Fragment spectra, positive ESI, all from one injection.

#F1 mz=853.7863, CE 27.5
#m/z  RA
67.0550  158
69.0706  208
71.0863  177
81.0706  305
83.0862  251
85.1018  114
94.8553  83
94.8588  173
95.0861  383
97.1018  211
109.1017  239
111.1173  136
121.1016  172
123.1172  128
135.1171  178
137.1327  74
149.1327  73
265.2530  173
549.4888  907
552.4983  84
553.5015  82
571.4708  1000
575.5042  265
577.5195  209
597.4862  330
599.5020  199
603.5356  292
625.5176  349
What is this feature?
By mass alone: 149.1327 C11H17+, 137.1327 C10H17+, 111.1173 C8H15+, 109.1017 C8H13+, 97.1018 C7H13+, 95.0861 C7H11+, 85.1018 C6H13+, 83.0862 C6H11+, 81.0706 C6H9+, 71.0863 C5H11+, 69.0706 C5H9+, 67.0550 C5H7+. No confident formula. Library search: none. The spectrum may be mixed. Observed at 1228 s.

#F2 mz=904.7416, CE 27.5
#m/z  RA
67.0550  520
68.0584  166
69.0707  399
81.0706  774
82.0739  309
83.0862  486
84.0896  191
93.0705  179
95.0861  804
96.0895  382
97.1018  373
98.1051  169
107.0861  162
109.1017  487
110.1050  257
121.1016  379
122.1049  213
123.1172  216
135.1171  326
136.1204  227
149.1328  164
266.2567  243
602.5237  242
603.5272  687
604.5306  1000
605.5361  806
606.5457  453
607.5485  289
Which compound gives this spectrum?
By mass alone: 149.1328 C11H17+, 109.1017 C8H13+, 107.0861 C8H11+, 97.1018 C7H13+, 95.0861 C7H11+, 93.0705 C7H9+, 83.0862 C6H11+, 81.0706 C6H9+, 69.0707 C5H9+, 67.0550 C5H7+. No confident formula. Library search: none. The spectrum may be mixed. Observed at 1228 s.

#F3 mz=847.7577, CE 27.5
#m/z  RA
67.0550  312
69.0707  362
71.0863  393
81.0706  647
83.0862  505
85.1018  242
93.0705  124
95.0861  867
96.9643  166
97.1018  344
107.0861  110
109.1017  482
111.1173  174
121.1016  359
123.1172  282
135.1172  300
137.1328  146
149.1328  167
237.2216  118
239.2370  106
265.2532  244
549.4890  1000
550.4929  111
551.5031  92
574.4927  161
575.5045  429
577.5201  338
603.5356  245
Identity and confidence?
Tentative composition C53H100NO6+. Observed at 1231 s.

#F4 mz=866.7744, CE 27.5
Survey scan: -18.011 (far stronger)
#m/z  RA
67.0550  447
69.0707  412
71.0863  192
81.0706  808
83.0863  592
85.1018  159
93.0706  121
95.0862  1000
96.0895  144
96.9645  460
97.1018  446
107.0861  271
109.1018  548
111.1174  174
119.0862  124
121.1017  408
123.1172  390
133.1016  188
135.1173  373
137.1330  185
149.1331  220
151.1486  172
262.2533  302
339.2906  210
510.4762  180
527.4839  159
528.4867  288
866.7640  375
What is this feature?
By mass alone: 151.1486 C11H19+, 149.1331 C11H17+, 137.1330 C10H17+, 133.1016 C10H13+, 119.0862 C9H11+, 111.1174 C8H15+, 109.1018 C8H13+, 107.0861 C8H11+, 97.1018 C7H13+, 95.0862 C7H11+, 93.0706 C7H9+, 85.1018 C6H13+, 83.0863 C6H11+, 81.0706 C6H9+, 71.0863 C5H11+, 69.0707 C5H9+, 67.0550 C5H7+. No confident formula. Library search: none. Observed at 1231 s.

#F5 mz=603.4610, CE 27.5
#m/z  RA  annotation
55.0551  172  C4H7+
57.0707  191  C4H9+
67.0550  538  C5H7+
69.0706  752  C5H9+
71.0863  135  C5H11+
79.0549  105  C6H7+
81.0705  855  C6H9+
83.0862  833  C6H11+
85.0654  52  C5H9O+
85.1018  88  C6H13+
93.0705  191  C7H9+
95.0861  1000  C7H11+
97.1017  627  C7H13+
107.0860  202  C8H11+
109.1016  564  C8H13+
111.0809  65  C7H11O+
111.1173  266  C8H15+
121.1015  568
123.1172  215
135.1171  545
137.1327  83  C10H17+
149.1327  245  C11H17+
151.1483  81  C11H19+
153.1276  67  C10H17O+
163.1483  92  C12H19+
165.1640  70  C12H21+
247.2423  137  C18H31+
265.2529  268
Identity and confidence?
Tentative composition C35H64NaO6+. The call may need more than this one scan. The spectrum may be mixed. Observed at 1231 s.

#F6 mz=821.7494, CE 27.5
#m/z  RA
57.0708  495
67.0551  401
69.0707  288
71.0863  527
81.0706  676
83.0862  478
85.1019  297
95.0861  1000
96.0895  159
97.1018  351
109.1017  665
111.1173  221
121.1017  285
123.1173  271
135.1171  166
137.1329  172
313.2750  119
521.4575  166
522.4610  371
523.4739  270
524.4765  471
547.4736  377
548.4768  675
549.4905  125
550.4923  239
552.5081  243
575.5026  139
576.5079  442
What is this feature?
By mass alone: 137.1329 C10H17+, 111.1173 C8H15+, 109.1017 C8H13+, 97.1018 C7H13+, 95.0861 C7H11+, 85.1019 C6H13+, 83.0862 C6H11+, 81.0706 C6H9+, 71.0863 C5H11+, 69.0707 C5H9+, 67.0551 C5H7+, 57.0708 C4H9+. No confident formula. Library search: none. Observed at 1228 s.

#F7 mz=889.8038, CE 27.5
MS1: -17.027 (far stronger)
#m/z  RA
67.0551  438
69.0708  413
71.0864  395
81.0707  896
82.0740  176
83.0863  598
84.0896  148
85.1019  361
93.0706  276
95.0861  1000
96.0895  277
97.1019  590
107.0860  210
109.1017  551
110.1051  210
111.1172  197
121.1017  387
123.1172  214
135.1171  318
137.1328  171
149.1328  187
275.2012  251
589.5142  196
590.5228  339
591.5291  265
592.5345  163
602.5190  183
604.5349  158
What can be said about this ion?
Tentative composition C56H106NO6+. Observed at 1231 s.

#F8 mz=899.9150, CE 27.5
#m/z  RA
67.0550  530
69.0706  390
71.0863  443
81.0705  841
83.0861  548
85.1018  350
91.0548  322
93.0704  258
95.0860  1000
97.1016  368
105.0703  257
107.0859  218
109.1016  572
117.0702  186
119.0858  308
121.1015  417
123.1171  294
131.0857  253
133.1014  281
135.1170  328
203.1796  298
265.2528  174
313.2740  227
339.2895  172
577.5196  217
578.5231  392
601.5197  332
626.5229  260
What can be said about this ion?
By mass alone: 133.1014 C10H13+, 131.0857 C10H11+, 119.0858 C9H11+, 117.0702 C9H9+, 109.1016 C8H13+, 107.0859 C8H11+, 105.0703 C8H9+, 97.1016 C7H13+, 95.0860 C7H11+, 93.0704 C7H9+, 91.0548 C7H7+, 85.1018 C6H13+, 83.0861 C6H11+, 81.0705 C6H9+, 71.0863 C5H11+, 69.0706 C5H9+, 67.0550 C5H7+. Possible markers: 91.0548 (benzyl or tropylium). No confident formula. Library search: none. The spectrum may be mixed. Observed at 1229 s.

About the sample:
Species: Homo sapiens
Acquired on: Thermo Q Exactive Orbitrap
Preparation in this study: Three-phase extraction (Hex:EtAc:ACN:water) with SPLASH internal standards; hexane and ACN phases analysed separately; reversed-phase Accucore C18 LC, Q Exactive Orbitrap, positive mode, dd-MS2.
Sample metadata: material: adipose tissue; clinical group: healthy; extract: hexane phase (neutral lipids); extraction phase: HEX; chromatography: Reversed phase; Thermo Accucore C18 (150 x 2.1mm,2.6um)
Study: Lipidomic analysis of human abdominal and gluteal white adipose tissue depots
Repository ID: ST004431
